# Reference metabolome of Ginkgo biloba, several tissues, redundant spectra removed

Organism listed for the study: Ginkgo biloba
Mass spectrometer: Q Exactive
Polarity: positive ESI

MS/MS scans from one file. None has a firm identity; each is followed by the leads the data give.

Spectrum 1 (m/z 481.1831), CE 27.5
[56.9655,29]
[57.0707,27] = C4H9+
[137.0600,39] = C8H9O2+
[186.9496,25] = C3NaO8+
[388.7067,32]
[397.0017,32]
[451.1729,195] = C24H28NaO7+ (CH2O lost)
[481.1827,999] = C25H30NaO8+ precursor
Likely formula C25H30O8 ([M+Na]+, ion C25H30NaO8+).

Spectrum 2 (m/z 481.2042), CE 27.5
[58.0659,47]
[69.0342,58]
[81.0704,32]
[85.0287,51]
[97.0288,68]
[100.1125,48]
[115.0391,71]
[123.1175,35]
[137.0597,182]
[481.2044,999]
Small ions: 115.0391 C5H7O3+, 100.1125 C6H14N+, 97.0288 C5H5O2+, 85.0287 C4H5O2+, 81.0704 C6H9+. No formula scored well. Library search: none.

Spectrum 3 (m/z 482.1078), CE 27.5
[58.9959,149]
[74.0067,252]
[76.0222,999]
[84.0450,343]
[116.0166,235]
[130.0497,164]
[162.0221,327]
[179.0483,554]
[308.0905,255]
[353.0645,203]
Neutral losses: C5H7NO3 to 353.0645. Small ions: 130.0497 C5H8NO3+, 84.0450 C4H6NO+. No formula scored well. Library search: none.

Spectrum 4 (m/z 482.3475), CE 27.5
[89.0602,247]
[90.0555,120] = C3H8NO2+
[98.0241,121] = C4H4NO2+
[116.0343,114] = C4H6NO3+
[124.0758,179] = C7H10NO+
[133.0862,174]
[142.0859,140] = C7H12NO2+
[184.0968,117] = C9H14NO3+
[202.1072,999] = C9H16NO4+
[283.1749,135]
Likely formula C27H47NO6 ([M+H]+, ion C27H48NO6+).

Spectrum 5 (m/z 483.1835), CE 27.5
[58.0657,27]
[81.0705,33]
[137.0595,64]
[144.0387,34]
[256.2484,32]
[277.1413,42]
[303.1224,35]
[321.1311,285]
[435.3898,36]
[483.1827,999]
Neutral losses: C6H10O5 to 321.1311. Small ions: 81.0705 C6H9+, 58.0657 C3H8N+. No formula scored well. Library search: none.

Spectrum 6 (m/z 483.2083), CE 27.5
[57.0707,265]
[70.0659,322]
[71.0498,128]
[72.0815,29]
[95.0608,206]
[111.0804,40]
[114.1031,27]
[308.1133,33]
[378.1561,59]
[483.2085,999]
Small ions: 114.1031 C5H12N3+, 111.0804 C7H11O+, 95.0608 C5H7N2+. No formula scored well. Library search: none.

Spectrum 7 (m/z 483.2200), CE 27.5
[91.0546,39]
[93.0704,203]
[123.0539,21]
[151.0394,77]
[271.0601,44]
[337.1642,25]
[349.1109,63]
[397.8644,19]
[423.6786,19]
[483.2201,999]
Small ions: 93.0704 C7H9+, 91.0546 C7H7+. Tentative formulas, best first: C22H36NaO10+ (score 0.22, explains 51%). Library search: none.

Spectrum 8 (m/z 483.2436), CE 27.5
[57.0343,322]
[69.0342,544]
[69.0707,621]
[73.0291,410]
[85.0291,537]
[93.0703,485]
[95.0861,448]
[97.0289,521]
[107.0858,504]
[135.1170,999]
Small ions: 135.1170 C10H15+, 107.0858 C8H11+, 97.0289 C5H5O2+, 95.0861 C7H11+, 93.0703 C7H9+. No formula scored well. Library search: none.
